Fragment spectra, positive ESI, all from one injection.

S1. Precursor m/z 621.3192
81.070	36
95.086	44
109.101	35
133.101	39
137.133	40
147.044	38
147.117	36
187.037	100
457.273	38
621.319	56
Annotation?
Fragments with one fitting formula: 147.117 C11H15+, 137.133 C10H17+, 109.101 C8H13+, 95.086 C7H11+, 81.070 C6H9+. tR 7.9 min.

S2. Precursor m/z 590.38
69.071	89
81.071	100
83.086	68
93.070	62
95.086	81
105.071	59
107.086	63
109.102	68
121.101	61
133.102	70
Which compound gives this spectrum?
Fragments with one fitting formula: 109.102 C8H13+, 107.086 C8H11+, 105.071 C8H9+, 95.086 C7H11+, 93.070 C7H9+, 83.086 C6H11+, 81.071 C6H9+, 69.071 C5H9+. tR 8.0 min.

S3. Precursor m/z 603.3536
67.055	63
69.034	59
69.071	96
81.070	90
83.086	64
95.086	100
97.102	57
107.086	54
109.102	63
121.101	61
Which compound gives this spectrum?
Fragments with one fitting formula: 109.102 C8H13+, 107.086 C8H11+, 97.102 C7H13+, 95.086 C7H11+, 83.086 C6H11+, 81.070 C6H9+, 69.071 C5H9+, 69.034 C4H5O+. tR 8.0 min.

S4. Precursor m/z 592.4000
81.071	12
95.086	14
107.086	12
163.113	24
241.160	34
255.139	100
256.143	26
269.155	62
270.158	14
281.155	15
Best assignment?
Fragments with one fitting formula: 163.113 C11H15O+, 107.086 C8H11+. tR 8.0 min.

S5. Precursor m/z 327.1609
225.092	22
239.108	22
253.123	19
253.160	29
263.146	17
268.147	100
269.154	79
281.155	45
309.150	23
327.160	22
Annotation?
No confident match or formula. tR 8.0 min.

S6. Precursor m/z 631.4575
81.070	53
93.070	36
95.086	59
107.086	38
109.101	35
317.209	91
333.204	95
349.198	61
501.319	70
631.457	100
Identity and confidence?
Fragments with one fitting formula: 109.101 C8H13+, 107.086 C8H11+, 95.086 C7H11+, 93.070 C7H9+, 81.070 C6H9+. tR 8.2 min.

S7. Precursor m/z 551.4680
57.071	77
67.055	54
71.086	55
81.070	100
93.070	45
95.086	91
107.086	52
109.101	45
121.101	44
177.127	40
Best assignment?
Fragments with one fitting formula: 109.101 C8H13+, 107.086 C8H11+, 95.086 C7H11+, 93.070 C7H9+, 81.070 C6H9+, 71.086 C5H11+, 67.055 C5H7+. tR 8.6 min.

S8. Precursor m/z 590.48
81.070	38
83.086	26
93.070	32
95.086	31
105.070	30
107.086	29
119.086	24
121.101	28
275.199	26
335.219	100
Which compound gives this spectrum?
Fragments with one fitting formula: 119.086 C9H11+, 107.086 C8H11+, 105.070 C8H9+, 95.086 C7H11+, 93.070 C7H9+, 83.086 C6H11+, 81.070 C6H9+. tR 8.7 min.

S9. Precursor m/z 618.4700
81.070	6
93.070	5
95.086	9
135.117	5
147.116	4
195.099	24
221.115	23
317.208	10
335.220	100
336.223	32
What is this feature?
Fragments with one fitting formula: 95.086 C7H11+, 93.070 C7H9+, 81.070 C6H9+. tR 8.7 min.

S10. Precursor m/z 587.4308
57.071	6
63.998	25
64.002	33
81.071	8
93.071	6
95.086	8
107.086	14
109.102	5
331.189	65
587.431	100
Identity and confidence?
Fragments with one fitting formula: 109.102 C8H13+, 107.086 C8H11+, 95.086 C7H11+. tR 8.8 min.

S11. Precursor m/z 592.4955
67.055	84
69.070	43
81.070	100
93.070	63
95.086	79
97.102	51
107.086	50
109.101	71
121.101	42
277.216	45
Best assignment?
Fragments with one fitting formula: 109.101 C8H13+, 107.086 C8H11+, 97.102 C7H13+, 95.086 C7H11+, 93.070 C7H9+, 81.070 C6H9+, 69.070 C5H9+, 67.055 C5H7+. tR 8.9 min.

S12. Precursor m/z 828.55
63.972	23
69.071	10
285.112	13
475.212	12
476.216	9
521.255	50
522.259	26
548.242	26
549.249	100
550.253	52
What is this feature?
Fragments with one fitting formula: 69.071 C5H9+. tR 9.2 min.

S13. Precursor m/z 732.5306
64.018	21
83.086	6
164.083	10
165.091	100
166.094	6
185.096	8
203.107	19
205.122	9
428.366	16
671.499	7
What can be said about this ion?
Fragments with one fitting formula: 83.086 C6H11+, 64.018 C4H2N+. tR 10.3 min.

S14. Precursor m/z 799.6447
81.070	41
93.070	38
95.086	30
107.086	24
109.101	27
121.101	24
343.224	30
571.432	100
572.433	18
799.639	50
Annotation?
Fragments with one fitting formula: 109.101 C8H13+, 107.086 C8H11+, 95.086 C7H11+, 93.070 C7H9+, 81.070 C6H9+. tR 10.3 min.

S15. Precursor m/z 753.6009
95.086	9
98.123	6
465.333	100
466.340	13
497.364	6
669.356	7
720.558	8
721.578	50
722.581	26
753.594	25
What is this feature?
Fragments with one fitting formula: 95.086 C7H11+. tR 10.6 min.

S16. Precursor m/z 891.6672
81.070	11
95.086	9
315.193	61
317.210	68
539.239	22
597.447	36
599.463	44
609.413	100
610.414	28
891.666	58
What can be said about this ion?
Fragments with one fitting formula: 95.086 C7H11+, 81.070 C6H9+. tR 10.6 min.

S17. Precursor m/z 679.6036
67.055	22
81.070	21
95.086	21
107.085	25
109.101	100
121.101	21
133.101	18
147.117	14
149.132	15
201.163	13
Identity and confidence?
Fragments with one fitting formula: 149.132 C11H17+, 147.117 C11H15+, 109.101 C8H13+, 107.085 C8H11+, 95.086 C7H11+, 81.070 C6H9+, 67.055 C5H7+. tR 10.7 min.

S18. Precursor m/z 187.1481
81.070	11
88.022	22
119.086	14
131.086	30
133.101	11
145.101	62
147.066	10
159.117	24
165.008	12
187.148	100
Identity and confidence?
Fragments with one fitting formula: 159.117 C12H15+, 145.101 C11H13+, 131.086 C10H11+, 119.086 C9H11+, 81.070 C6H9+. tR 10.7 min.

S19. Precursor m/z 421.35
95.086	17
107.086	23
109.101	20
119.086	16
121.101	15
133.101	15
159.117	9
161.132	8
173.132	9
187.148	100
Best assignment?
Fragments with one fitting formula: 173.132 C13H17+, 161.132 C12H17+, 159.117 C12H15+, 119.086 C9H11+, 109.101 C8H13+, 107.086 C8H11+, 95.086 C7H11+. tR 10.8 min.

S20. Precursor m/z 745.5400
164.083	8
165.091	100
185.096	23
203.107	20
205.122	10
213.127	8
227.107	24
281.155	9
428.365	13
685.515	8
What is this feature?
Unassigned. tR 11.0 min.

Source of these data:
Species: Euphorbiaceae
MS platform: Q-Exactive Plus
Preparation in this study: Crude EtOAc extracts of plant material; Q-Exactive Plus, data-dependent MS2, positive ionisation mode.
Material: plant crude extract
Method: Q-Exactive Plus, ddMS2, positive mode
Setting: New Caledonia
Extract: ethyl acetate
Project: New Caledonian Euphorbiaceae part1
